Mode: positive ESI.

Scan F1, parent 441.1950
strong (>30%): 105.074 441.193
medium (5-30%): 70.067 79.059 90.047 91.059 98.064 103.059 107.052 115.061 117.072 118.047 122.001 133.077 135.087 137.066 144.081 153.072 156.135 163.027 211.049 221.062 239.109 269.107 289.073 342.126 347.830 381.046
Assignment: Small ions: 153.072 C12H9+, 133.077 C8H9N2+. RT = 1.6 min

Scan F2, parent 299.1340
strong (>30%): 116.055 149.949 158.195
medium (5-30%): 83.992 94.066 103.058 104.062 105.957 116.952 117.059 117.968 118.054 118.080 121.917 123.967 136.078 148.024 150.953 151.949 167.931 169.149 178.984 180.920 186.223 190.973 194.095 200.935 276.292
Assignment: Small ions: 94.066 C6H8N+. RT = 1.7 min

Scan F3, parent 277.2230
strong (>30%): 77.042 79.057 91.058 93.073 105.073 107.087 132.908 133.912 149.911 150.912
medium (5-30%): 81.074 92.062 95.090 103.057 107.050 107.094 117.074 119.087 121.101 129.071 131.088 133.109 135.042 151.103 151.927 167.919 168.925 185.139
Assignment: Unassigned. RT = 1.8 min

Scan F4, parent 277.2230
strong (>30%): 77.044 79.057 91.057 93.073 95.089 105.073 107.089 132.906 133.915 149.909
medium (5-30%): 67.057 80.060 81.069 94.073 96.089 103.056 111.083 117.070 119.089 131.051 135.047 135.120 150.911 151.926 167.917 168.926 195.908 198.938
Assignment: Unassigned. RT = 1.8 min

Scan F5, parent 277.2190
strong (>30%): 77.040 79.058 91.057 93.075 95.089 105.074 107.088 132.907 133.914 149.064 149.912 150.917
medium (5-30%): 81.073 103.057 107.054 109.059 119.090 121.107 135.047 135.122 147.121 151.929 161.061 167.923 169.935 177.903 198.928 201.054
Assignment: Composition C18H29O2+; not identified further. Some main peaks are unassigned, so the spectrum may be mixed. RT = 1.9 min

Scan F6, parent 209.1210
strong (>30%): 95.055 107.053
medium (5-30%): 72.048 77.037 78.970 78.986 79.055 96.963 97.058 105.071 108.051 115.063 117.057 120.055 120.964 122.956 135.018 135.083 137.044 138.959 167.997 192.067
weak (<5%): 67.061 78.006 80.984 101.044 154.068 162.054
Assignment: Not annotated. RT = 1.9 min

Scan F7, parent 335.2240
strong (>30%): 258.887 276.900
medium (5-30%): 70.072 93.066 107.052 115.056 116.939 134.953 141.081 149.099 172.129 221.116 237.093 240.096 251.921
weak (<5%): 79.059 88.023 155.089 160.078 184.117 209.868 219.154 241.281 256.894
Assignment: Tentative composition C20H31O4+. Some main peaks are unassigned, so the spectrum may be mixed. RT = 2.0 min

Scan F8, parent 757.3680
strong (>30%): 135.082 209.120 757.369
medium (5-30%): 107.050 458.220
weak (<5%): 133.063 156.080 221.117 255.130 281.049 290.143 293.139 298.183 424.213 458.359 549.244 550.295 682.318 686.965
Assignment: Small ions: 135.082 C9H11O+, 107.050 C7H7O+. RT = 2.1 min

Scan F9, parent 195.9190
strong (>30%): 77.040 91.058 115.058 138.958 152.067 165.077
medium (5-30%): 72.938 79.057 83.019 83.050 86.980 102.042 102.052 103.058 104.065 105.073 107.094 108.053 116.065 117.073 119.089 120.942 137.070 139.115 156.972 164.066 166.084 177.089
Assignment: Likely inorganic or metal-containing ion. A better scan would help confirm this. RT = 2.1 min

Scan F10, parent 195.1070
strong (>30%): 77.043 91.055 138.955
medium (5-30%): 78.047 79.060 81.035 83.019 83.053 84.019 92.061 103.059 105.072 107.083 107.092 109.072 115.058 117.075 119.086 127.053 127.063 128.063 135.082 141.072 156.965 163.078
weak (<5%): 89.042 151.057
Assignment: Small ions: 119.086 C9H11+. RT = 2.2 min

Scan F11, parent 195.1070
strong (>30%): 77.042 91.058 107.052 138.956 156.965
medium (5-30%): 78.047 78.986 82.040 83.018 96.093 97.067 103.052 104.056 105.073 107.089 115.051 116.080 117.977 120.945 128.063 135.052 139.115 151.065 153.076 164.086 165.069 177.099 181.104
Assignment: No annotation. RT = 2.2 min

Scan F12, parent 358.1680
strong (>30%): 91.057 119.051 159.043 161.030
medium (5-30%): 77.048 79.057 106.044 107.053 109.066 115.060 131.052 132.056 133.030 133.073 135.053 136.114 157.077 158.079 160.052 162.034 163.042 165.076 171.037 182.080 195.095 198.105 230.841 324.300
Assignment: Composition C20H24NO5+; not identified further. A better scan would help confirm this. Some main peaks are unassigned, so the spectrum may be mixed. RT = 2.3 min

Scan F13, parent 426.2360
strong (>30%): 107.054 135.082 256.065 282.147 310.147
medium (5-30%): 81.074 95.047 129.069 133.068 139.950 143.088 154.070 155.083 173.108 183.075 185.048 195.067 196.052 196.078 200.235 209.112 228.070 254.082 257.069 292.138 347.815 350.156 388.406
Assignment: Small ions: 173.108 C11H13N2+, 155.083 C7H11N2O2+, 135.082 C9H11O+. RT = 2.4 min

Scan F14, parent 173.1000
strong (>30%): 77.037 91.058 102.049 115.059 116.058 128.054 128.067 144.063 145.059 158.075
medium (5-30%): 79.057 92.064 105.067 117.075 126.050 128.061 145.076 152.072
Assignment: Small ions: 105.067 C3H9N2O2+. RT = 2.4 min

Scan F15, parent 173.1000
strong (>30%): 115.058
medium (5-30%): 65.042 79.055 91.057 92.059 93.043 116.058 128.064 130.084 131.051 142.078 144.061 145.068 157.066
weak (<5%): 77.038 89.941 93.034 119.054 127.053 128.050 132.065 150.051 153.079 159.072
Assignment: Losses from the precursor: C2H4 to 145.068. Ranked ion formulas (unconfirmed): C9H17OS+ (score 0.10, explains 30%). RT = 2.5 min

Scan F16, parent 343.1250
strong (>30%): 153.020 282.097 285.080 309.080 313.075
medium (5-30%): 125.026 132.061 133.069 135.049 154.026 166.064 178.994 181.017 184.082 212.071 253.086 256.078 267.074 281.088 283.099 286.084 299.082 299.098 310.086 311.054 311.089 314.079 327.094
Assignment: Likely metal adduct ion. RT = 2.6 min

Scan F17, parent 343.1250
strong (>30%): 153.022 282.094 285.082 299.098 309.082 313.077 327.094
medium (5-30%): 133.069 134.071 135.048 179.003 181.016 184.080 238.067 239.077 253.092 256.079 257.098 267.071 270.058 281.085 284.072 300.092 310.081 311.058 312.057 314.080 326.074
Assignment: Likely metal adduct ion. RT = 2.6 min

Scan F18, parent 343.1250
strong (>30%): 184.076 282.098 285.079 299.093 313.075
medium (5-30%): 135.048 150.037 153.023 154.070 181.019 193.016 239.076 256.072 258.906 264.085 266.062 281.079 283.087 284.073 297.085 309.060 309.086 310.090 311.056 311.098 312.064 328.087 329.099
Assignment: Losses from the precursor: CH4O to 311.098. RT = 2.7 min

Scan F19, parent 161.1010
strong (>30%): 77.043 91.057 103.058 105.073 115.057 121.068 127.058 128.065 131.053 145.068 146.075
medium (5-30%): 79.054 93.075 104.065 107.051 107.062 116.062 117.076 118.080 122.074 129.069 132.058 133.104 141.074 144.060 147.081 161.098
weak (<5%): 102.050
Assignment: No confident match or formula. RT = 2.8 min

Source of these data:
Organism or sample type: Bacillus velezensis and Gaeumannomyces graminis
Mass spectrometer: Xevo G2 Q-Tof
Preparation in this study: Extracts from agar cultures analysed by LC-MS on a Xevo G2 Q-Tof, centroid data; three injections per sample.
Sample metadata: setting: co-culture zone, pathogen side; treatment: co-culture with G. graminis
Study: Cocultivos B. velezensis contra patogenos B. glumae, G. graminis y R. solani
